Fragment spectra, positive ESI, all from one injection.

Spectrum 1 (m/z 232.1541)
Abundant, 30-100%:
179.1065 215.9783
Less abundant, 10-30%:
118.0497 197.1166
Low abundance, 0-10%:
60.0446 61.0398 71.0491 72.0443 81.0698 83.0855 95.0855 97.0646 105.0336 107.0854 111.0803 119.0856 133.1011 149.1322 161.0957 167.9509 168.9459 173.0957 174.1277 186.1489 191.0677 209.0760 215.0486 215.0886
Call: Tentative composition C11H22NO4+. Some main peaks are unassigned, so the spectrum may be mixed. Retention time: 1.7 min.

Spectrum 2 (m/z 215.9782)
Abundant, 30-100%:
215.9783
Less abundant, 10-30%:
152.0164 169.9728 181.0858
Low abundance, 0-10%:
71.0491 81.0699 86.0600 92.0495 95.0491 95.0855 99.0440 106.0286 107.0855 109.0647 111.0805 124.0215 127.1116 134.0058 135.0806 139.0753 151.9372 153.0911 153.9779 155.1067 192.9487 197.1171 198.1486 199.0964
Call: Composition C7H6NO3S2+; not identified further. Retention time: 1.8 min.

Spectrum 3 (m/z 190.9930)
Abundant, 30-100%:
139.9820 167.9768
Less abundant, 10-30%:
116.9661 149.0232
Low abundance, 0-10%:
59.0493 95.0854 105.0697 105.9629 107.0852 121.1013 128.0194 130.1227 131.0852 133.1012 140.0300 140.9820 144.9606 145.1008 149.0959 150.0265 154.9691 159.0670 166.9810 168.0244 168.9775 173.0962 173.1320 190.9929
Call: Reads as inorganic or metal-containing ion. (p = 0.80). Retention time: 1.8 min.

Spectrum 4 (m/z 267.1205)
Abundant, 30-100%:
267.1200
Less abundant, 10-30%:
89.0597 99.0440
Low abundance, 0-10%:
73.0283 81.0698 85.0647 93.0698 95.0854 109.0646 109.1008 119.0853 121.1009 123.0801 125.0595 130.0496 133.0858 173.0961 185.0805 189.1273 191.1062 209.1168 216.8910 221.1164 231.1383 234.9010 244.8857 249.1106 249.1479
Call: Likely formula C12H20O5 ([M+Na]+, ion C12H20NaO5+). A better scan would help confirm this. (p = 0.78). Retention time: 1.7 min.
Fragment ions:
73.0283 C3H5O2+
81.0698 C6H9+
85.0647 C5H9O+
89.0597 C4H9O2+
93.0698 C7H9+
95.0854 C7H11+
99.0440 C5H7O2+
109.0646 C7H9O+
109.1008 C8H13+
119.0853 C9H11+
121.1009 C9H13+
123.0801 C8H11O+
125.0595 C7H9O2+
133.0858 C6H13O3+
173.0961 C12H13O+
185.0805 C9H13O4+
191.1062 C12H15O2+
209.1168 C12H17O3+
267.1200 C12H20NaO5+ precursor

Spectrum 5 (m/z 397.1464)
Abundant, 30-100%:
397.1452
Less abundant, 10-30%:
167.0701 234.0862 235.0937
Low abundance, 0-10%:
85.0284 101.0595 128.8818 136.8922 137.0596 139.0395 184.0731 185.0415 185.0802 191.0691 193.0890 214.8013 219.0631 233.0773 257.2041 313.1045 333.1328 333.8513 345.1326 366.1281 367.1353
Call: Tentatively Dihydrosyringin, COc1cc(CCCO)cc(OC)c1OC1OC(CO)C(O)C(O)C1O or a related isomer (C17H26O9, [M+Na]+). (p = 0.51). Retention time: 1.8 min.
Fragment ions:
101.0595 C5H9O2+
167.0701 C9H11O3+
185.0415 C6H10NaO5+
185.0802 C9H13O4+
234.0862 C11H15NaO4+•
235.0937 C11H16NaO4+
397.1452 C17H26NaO9+ precursor
Ranked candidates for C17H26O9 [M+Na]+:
Dihydrosyringin, COc1cc(CCCO)cc(OC)c1OC1OC(CO)C(O)C(O)C1O, p=0.41
not listed, p=0.59

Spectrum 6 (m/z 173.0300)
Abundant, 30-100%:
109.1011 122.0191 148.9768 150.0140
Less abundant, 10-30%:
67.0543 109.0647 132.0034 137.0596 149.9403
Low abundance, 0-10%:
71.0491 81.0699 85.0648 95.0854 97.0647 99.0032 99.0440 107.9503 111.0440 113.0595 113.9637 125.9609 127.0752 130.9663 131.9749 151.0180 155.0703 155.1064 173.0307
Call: Small ions: 99.0440 C5H7O2+. Formula: undetermined. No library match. Retention time: 1.8 min.

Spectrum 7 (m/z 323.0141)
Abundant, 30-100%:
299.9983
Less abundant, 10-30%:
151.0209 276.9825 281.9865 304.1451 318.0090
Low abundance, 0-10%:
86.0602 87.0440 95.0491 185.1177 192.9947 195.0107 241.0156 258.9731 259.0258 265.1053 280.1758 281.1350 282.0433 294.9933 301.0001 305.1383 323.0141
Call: Probably not a sample metabolite as such: iron adduct ion, FeC12H15N2O3S+. (p = 0.56). Retention time: 1.7 min.

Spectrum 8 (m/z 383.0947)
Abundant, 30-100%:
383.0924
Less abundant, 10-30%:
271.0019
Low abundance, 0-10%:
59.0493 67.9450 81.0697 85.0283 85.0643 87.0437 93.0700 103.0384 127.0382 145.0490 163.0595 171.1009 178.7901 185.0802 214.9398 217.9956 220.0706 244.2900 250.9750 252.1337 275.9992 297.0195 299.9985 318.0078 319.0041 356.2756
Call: Tentative composition C15H20NaO10+. A better scan would help confirm this. Retention time: 1.6 min.

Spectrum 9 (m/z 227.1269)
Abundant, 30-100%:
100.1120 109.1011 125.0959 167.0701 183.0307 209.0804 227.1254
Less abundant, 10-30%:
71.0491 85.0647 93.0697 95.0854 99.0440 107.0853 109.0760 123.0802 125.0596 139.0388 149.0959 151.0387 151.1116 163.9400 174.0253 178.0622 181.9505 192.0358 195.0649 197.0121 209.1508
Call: Precursor loses C5H8O4 to 95.0854. Small ions: 151.1116 C10H15O+, 149.0959 C10H13O+, 139.0388 C7H7O3+, 125.0959 C8H13O+, 125.0596 C7H9O2+, 123.0802 C8H11O+, 109.1011 C8H13+, 109.0760 C6H9N2+, 107.0853 C8H11+, 99.0440 C5H7O2+, 95.0854 C7H11+, 93.0697 C7H9+, 85.0647 C5H9O+, 71.0491 C4H7O+. Formula: undetermined. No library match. Retention time: 1.7 min.

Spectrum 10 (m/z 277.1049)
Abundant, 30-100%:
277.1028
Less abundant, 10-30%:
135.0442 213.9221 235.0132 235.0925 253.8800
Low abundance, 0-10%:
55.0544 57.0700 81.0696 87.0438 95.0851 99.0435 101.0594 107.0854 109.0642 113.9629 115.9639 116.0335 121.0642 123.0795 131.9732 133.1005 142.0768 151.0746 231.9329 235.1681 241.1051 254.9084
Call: Tentative composition C13H18NaO5+. A better scan would help confirm this. Retention time: 1.7 min.

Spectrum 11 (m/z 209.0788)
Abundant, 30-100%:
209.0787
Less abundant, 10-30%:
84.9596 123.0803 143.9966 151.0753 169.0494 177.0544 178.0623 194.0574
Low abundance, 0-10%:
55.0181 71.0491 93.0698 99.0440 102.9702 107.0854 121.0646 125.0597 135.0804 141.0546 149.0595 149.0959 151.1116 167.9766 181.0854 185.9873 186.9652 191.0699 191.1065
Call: Small ions: 169.0494 C8H9O4+, 151.0753 C9H11O2+, 149.0959 C10H13O+, 141.0546 C7H9O3+, 135.0804 C9H11O+, 125.0597 C7H9O2+, 123.0803 C8H11O+, 121.0646 C8H9O+, 107.0854 C8H11+, 99.0440 C5H7O2+, 93.0698 C7H9+, 71.0491 C4H7O+, 55.0181 C3H3O+. Formula: undetermined. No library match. Retention time: 1.7 min.

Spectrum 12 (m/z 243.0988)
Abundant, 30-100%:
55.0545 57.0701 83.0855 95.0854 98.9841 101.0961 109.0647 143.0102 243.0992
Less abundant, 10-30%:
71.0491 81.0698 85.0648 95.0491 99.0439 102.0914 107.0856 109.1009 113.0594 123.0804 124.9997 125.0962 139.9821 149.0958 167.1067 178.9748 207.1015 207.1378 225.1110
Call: Tentatively 2-butoxyethyl 2-hydroxyethyl hydrogen phosphate, CCCCOCCOP(=O)(O)OCCO (C8H19O6P, [M+H]+). (p = 0.67). Retention time: 1.7 min.
Fragment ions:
55.0545 C4H7+
57.0701 C4H9+
71.0491 C4H7O+
81.0698 C6H9+
83.0855 C6H11+
85.0648 C5H9O+
95.0491 C6H7O+
95.0854 C7H11+
98.9841 H4O4P+
99.0439 C5H7O2+
101.0961 C6H13O+
107.0856 C8H11+
109.0647 C7H9O+
109.1009 C8H13+
113.0594 C6H9O2+
123.0804 C8H11O+
124.9997 C2H6O4P+
125.0962 C8H13O+
143.0102 C2H8O5P+
243.0992 C8H20O6P+ precursor
Ranked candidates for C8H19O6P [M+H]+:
2-butoxyethyl 2-hydroxyethyl hydrogen phosphate, CCCCOCCOP(=O)(O)OCCO, p=0.67
2-(2-butoxyethoxy)ethyl dihydrogen phosphate, CCCCOCCOCCOP(=O)(O)O, p=0.05
not listed, p=0.28

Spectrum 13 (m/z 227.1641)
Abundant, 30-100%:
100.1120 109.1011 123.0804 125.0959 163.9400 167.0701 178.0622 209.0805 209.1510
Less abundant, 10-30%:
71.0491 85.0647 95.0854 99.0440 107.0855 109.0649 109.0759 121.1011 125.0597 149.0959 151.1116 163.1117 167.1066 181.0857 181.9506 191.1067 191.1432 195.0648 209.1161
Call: Likely formula C13H22O3 ([M+H]+, ion C13H23O3+). (p = 0.90). Retention time: 1.7 min.
Fragment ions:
71.0491 C4H7O+
85.0647 C5H9O+
95.0854 C7H11+
99.0440 C5H7O2+
107.0855 C8H11+
109.0649 C7H9O+
109.1011 C8H13+
121.1011 C9H13+
123.0804 C8H11O+
125.0597 C7H9O2+
125.0959 C8H13O+
149.0959 C10H13O+
151.1116 C10H15O+
163.1117 C11H15O+
167.1066 C10H15O2+
191.1432 C13H19O+

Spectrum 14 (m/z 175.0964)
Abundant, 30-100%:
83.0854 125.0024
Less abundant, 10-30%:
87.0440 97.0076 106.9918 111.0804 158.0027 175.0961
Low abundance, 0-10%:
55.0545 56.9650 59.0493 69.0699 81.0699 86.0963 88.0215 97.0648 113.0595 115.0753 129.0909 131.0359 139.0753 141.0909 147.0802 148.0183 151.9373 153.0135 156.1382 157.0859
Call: Likely formula C8H14O4 ([M+H]+, ion C8H15O4+). Some main peaks are unassigned, so the spectrum may be mixed. Retention time: 1.6 min.

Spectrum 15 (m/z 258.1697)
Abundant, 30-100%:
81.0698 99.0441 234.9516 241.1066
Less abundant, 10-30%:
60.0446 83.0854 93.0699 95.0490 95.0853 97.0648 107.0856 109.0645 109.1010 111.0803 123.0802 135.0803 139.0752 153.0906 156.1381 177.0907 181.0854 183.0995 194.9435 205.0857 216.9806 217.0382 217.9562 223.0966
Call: Tentative composition C13H24NO4+. (p = 0.69). Retention time: 1.7 min.
Fragment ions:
81.0698 C6H9+
83.0854 C6H11+
93.0699 C7H9+
95.0490 C6H7O+
95.0853 C7H11+
97.0648 C6H9O+
99.0441 C5H7O2+
107.0856 C8H11+
109.0645 C7H9O+
109.1010 C8H13+
111.0803 C7H11O+
123.0802 C8H11O+
135.0803 C9H11O+
139.0752 C8H11O2+
153.0906 C9H13O2+
156.1381 C9H18NO+
177.0907 C11H13O2+
181.0854 C10H13O3+

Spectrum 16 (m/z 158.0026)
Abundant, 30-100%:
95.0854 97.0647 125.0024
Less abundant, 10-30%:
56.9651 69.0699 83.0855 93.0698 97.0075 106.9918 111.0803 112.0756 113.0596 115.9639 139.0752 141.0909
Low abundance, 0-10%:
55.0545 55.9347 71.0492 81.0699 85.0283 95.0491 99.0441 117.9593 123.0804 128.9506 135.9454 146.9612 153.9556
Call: Small ions: 85.0283 C4H5O2+. Formula: undetermined. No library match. Retention time: 1.7 min.

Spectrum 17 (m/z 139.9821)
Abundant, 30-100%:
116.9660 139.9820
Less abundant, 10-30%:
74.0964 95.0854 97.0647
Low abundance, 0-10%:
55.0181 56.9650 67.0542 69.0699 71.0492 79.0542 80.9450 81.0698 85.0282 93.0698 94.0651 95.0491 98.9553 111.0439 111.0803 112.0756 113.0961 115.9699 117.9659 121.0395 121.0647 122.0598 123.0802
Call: Formula: undetermined. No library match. Retention time: 1.7 min.

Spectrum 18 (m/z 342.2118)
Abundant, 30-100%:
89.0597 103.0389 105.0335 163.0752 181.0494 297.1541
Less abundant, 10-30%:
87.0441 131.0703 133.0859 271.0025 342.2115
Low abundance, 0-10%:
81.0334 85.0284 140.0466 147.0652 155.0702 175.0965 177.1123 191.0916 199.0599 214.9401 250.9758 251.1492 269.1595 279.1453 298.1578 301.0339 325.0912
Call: Likely formula C14H28O8 ([M+NH4]+, ion C14H32NO8+). (p = 0.87). Retention time: 1.6 min.
Fragment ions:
81.0334 C5H5O+
87.0441 C4H7O2+
89.0597 C4H9O2+
103.0389 C4H7O3+
105.0335 C7H5O+
131.0703 C6H11O3+
133.0859 C6H13O3+
147.0652 C6H11O4+
155.0702 C8H11O3+
163.0752 C10H11O2+
175.0965 C8H15O4+
177.1123 C8H17O4+
181.0494 C9H9O4+
251.1492 C11H23O6+
269.1595 C11H25O7+
297.1541 C12H25O8+
342.2115 C14H32NO8+ precursor
Ranked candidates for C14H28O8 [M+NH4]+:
CCOC(=O)COCCOCCOCCOCCOCCO, p=0.12
not listed, p=0.88

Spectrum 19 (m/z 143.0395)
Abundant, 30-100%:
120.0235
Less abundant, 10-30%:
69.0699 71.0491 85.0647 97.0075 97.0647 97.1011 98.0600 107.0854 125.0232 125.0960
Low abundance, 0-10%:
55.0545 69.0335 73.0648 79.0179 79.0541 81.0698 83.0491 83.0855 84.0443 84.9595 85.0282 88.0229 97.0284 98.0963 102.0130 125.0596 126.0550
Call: Small ions: 98.0600 C5H8NO+, 97.0647 C6H9O+, 84.0443 C4H6NO+, 83.0491 C5H7O+, 81.0698 C6H9+, 71.0491 C4H7O+, 69.0699 C5H9+, 69.0335 C4H5O+. Formula: undetermined. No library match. Retention time: 1.7 min.

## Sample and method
Source given for the study: built environment
MS platform: Q Exactive
Run details: material: metal surface swab; setting: teaching building; extract: 50% ethanol; surface location: floor_addIfOfficeOrLab; method: C18 positive ESI Q Exactive Plus
Title: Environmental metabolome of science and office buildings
